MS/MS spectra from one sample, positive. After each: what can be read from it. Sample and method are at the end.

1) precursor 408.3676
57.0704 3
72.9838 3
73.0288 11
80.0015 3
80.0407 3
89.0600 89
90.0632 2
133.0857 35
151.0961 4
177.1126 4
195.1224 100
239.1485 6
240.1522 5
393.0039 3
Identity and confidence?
[M+NH4]+ of C22H46O5; a weak lead is 2-[2-[2-(2-tetradecoxyethoxy)ethoxy]ethoxy]ethanol, CCCCCCCCCCCCCCOCCOCCOCCOCCO or something close to it. Likely class: Organooxygen compounds. Retention time: 0.7 min.
Candidates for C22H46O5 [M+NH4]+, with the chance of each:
2-[2-[2-(2-tetradecoxyethoxy)ethoxy]ethoxy]ethanol, CCCCCCCCCCCCCCOCCOCCOCCOCCO, p=0.37
something else, p=0.63
Fragment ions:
73.0288 = C3H5O2+
195.1224 = C8H19O5+

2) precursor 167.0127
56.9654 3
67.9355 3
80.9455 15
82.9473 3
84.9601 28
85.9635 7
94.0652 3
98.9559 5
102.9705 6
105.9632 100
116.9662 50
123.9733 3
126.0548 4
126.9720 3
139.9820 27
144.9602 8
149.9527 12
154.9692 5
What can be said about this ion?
Likely inorganic or metal-containing ion. Retention time: 0.7 min.

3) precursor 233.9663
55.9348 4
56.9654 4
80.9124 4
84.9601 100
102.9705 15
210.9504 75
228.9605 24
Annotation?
Likely inorganic or metal-containing ion. Retention time: 0.9 min.

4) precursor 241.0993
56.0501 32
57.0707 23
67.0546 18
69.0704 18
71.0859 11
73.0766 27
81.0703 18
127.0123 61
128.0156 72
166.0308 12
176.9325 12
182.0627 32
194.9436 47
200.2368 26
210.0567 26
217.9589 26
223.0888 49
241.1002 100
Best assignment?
Mass differences fit H2O to 223.0888, CH5N to 210.0567. Fragments with one fitting formula: 81.0703 C6H9+, 73.0766 C3H9N2+, 71.0859 C5H11+, 69.0704 C5H9+, 67.0546 C5H7+, 56.0501 C3H6N+. Retention time: 1.0 min.

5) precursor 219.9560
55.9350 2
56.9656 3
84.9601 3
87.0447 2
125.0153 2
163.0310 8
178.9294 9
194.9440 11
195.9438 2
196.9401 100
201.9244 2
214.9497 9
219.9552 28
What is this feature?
Likely inorganic or metal-containing ion. Retention time: 1.5 min.

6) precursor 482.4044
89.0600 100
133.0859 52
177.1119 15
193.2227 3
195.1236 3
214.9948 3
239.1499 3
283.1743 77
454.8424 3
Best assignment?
C25H56NO7+; most likely C25H52O7 as [M+NH4]+. No structure assigned. Likely class: Organooxygen compounds. Retention time: 1.7 min.
Candidates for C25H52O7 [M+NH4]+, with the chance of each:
CCCCCCCCCCCCCOCCOCCOCCOCCOCCOCCO, p=0.15
CCCCCCCCCCCC(C)OCCOCCOCCOCCOCCOCCO (in silico), p=0.08
something else, p=0.77

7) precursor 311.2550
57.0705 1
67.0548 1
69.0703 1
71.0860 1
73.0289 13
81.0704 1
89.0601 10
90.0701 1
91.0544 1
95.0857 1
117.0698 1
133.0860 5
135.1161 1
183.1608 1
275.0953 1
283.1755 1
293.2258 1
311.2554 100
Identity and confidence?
Ion formula probably C17H36NaO3+. Retention time: 1.8 min.
Fragment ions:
57.0705 = C4H9+
67.0548 = C5H7+
69.0703 = C5H9+
71.0860 = C5H11+
73.0289 = C3H5O2+
81.0704 = C6H9+
95.0857 = C7H11+
135.1161 = C10H15+
311.2554 = precursor

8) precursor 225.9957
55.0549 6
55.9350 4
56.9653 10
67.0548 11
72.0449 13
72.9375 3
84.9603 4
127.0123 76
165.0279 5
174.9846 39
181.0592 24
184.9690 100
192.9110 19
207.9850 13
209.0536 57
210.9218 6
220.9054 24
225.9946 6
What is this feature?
Mass differences fit H2O to 207.9850. Retention time: 1.8 min.

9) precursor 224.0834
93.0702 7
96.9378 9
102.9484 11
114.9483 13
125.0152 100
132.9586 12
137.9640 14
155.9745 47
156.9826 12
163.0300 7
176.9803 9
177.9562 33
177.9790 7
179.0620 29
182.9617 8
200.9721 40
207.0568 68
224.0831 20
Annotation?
Ion formula probably C12H15ClNO+. This spectrum alone may not be enough to confirm it. Retention time: 1.9 min.
Fragment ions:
93.0702 = C7H9+
125.0152 = C7H6Cl+ loss of C5H9NO
179.0620 = C11H12Cl+ loss of CH3NO
207.0568 = C12H12ClO+ loss of NH3
224.0831 = precursor

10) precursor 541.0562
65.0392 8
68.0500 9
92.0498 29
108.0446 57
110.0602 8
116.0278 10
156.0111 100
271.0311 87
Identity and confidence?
The ion at 271.0311 would be the monomer if this is a proton-bound dimer. Fragments with one fitting formula: 110.0602 C6H8NO+, 108.0446 C6H6NO+, 92.0498 C6H6N+, 68.0500 C4H6N+, 65.0392 C5H5+. Retention time: 2.2 min.

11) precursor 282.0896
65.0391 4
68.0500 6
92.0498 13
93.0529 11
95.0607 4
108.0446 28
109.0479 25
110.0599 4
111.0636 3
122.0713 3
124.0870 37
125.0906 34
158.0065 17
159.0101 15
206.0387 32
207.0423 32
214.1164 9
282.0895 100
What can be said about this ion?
Fragments with one fitting formula: 124.0870 C6H10N3+, 122.0713 C6H8N3+, 110.0599 C6H8NO+, 108.0446 C6H6NO+, 95.0607 C5H7N2+, 92.0498 C6H6N+, 68.0500 C4H6N+, 65.0391 C5H5+. Retention time: 2.2 min.

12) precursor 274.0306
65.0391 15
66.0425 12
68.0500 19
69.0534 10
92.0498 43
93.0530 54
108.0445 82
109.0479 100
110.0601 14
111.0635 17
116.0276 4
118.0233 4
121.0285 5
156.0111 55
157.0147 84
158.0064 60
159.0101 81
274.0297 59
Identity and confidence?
Ranked ion formulas (unconfirmed): C9H12N3O3S2+ 0.58. Top candidate: [M+H]+ of C9H11N3O3S2. Under C9H12N3O3S2+: assigned ions: 157.0147 C7H9S2+, 156.0111 C6H6NO2S+, 121.0285 C7H5O2+, 110.0601 C6H8NO+, 108.0445 C6H6NO+, 92.0498 C6H6N+, 68.0500 C4H6N+, 65.0391 C5H5+. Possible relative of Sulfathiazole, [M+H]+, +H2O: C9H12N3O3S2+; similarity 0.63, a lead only. Retention time: 2.2 min.

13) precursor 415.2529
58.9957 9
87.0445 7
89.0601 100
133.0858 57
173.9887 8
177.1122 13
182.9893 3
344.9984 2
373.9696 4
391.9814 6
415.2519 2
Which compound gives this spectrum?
Tentatively Nonaethylene glycol, OCCOCCOCCOCCOCCOCCOCCOCCOCCO (C18H38O10, [M+H]+). Retention time: 2.2 min.
Candidates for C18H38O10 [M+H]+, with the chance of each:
Nonaethylene glycol, OCCOCCOCCOCCOCCOCCOCCOCCOCCO, p=0.61
something else, p=0.39
Fragment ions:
87.0445 = C4H7O2+
89.0601 = C4H9O2+
133.0858 = C6H13O3+
177.1122 = C8H17O4+
415.2519 = precursor

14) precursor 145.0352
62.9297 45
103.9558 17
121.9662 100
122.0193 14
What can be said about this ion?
Likely inorganic or metal-containing ion. This scan alone may not settle the call. Retention time: 2.2 min.

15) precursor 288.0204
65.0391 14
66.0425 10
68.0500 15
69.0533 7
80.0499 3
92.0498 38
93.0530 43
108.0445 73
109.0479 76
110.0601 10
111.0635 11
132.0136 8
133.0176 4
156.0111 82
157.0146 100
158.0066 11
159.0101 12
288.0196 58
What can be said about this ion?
C10H11ClN3O3S+; most likely C10H10ClN3O3S as [M+H]+. No structure assigned. Retention time: 2.2 min.
Candidates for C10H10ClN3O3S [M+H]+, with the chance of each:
Cc1onc(NS(=O)(=O)c2ccc(N)cc2)c1Cl, p=0.51
something else, p=0.49
Fragment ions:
65.0391 = C5H5+
68.0500 = C4H6N+
92.0498 = C6H6N+
108.0445 = C6H6NO+
110.0601 = C6H8NO+
156.0111 = C6H6NO2S+
159.0101 = C4H5N3O2S+•
288.0196 = precursor

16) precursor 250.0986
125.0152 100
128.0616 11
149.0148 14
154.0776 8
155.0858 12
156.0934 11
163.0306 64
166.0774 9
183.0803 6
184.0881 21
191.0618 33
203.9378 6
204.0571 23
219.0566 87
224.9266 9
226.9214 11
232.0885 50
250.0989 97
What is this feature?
C14H17ClNO+; most likely C14H16ClNO as [M+H]+. No structure assigned. Retention time: 2.2 min.
Fragment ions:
125.0152 = C7H6Cl+
128.0616 = C10H8+•
149.0148 = C9H6Cl+
155.0858 = C12H11+ loss of C2H6ClNO
156.0934 = C12H12+•
163.0306 = C10H8Cl+ loss of C4H9NO
184.0881 = C10H15ClN+ loss of C4H2O
191.0618 = C12H12Cl+ loss of C2H5NO
204.0571 = C12H11ClN+ loss of C2H6O
219.0566 = C13H12ClO+ loss of CH5N
232.0885 = C14H15ClN+ loss of H2O
250.0989 = precursor

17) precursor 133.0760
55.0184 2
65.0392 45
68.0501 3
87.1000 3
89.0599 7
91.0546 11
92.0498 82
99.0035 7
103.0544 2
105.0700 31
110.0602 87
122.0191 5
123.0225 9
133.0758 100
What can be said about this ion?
Ion formula probably C8H9N2+. Retention time: 2.2 min.
Candidates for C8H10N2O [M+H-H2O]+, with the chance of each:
3-Aminoacetanilide, CC(=O)Nc1cccc(N)c1, p=0.13
4`-Aminoacetanilide, CC(=O)Nc1ccc(N)cc1, p=0.06
something else, p=0.81
Fragment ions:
65.0392 = C5H5+ loss of C3H4N2
91.0546 = C7H7+ loss of CH2N2
92.0498 = C6H6N+ loss of C2H3N
133.0758 = precursor

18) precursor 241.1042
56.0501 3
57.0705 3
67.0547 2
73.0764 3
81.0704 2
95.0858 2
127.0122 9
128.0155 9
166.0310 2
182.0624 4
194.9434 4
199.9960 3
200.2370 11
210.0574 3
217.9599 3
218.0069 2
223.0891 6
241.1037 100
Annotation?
Ion formula probably C10H18NaO5+. Another ion of the same compound would help confirm this. Retention time: 2.3 min.

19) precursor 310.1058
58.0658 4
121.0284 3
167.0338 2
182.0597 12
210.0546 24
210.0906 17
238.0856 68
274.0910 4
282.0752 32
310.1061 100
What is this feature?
Ion formula probably C18H16NO4+. Retention time: 2.3 min.
Fragment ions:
58.0658 = C3H8N+
121.0284 = C7H5O2+
182.0597 = C12H8NO+
210.0546 = C13H8NO2+
210.0906 = C14H12NO+
238.0856 = C15H12NO2+ loss of C3H4O2
310.1061 = precursor

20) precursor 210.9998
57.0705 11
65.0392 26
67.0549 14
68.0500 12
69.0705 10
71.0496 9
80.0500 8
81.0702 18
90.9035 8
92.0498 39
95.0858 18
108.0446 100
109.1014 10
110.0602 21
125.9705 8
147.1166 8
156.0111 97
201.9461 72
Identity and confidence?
Fragments with one fitting formula: 71.0496 C4H7O+. Retention time: 2.3 min.

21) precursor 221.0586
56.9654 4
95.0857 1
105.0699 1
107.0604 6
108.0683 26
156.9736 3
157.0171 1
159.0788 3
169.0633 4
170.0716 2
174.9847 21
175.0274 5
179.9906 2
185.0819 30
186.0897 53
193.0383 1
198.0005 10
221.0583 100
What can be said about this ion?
C10H10ClN4+; most likely C10H9ClN4 as [M+H]+. No structure assigned. This scan alone may not settle the call. Retention time: 2.3 min.
Candidates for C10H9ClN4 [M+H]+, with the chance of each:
4-N-(6-chloropyridazin-3-yl)benzene-1,4-diamine, Nc1ccc(Nc2ccc(Cl)nn2)cc1, p=0.26
4-N-(5-chloropyrimidin-2-yl)benzene-1,4-diamine, Nc1ccc(Nc2ncc(Cl)cn2)cc1, p=0.04
Nc1ccc(Nc2nccc(Cl)n2)cc1 (in silico), p=0.03
something else, p=0.67
Fragment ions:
107.0604 = C6H7N2+
108.0683 = C6H8N2+•
170.0716 = C10H8N3+ loss of H2ClN
185.0819 = C10H9N4+ loss of HCl
186.0897 = C10H10N4+•
221.0583 = precursor

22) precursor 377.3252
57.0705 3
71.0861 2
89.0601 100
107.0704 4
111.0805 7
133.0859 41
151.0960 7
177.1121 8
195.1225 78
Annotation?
[M+H]+ of C21H44O5; a weak lead is 2-[2-[2-(2-tridecoxyethoxy)ethoxy]ethoxy]ethanol, CCCCCCCCCCCCCOCCOCCOCCOCCO or something close to it. Retention time: 2.3 min.
Candidates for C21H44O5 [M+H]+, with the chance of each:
2-[2-[2-(2-tridecoxyethoxy)ethoxy]ethoxy]ethanol, CCCCCCCCCCCCCOCCOCCOCCOCCO, p=0.36
something else, p=0.64
Fragment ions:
107.0704 = C4H11O3+
111.0805 = C7H11O+
151.0960 = C6H15O4+
195.1225 = C8H19O5+

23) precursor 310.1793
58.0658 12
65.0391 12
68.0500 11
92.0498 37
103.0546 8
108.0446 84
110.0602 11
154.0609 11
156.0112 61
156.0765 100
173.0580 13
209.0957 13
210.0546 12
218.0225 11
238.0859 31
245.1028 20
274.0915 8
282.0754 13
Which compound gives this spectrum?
Ion formula probably C20H24NO2+. Another ion of the same compound would help confirm this. Retention time: 2.4 min.

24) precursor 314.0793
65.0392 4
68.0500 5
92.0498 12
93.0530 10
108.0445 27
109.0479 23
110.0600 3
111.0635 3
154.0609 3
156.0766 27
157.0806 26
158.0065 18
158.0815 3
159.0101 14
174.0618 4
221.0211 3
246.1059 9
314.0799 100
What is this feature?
Fragments with one fitting formula: 156.0766 C6H10N3O2+, 154.0609 C6H8N3O2+, 110.0600 C6H8NO+, 108.0445 C6H6NO+, 92.0498 C6H6N+, 68.0500 C4H6N+, 65.0392 C5H5+. Retention time: 2.4 min.

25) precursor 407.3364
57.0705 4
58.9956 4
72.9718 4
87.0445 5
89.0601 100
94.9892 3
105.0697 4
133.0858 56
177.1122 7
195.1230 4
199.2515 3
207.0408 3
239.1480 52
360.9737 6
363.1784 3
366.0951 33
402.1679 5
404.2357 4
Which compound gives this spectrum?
Fragments with one fitting formula: 133.0858 C6H13O3+, 89.0601 C4H9O2+. Often a marker: 133.0858 (polyethylene glycol unit), 89.0601 (polyethylene glycol unit); isomers are possible. Retention time: 2.4 min.

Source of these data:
Mass spectrometer: q-exactive plus
This injection: run type: standard
Project: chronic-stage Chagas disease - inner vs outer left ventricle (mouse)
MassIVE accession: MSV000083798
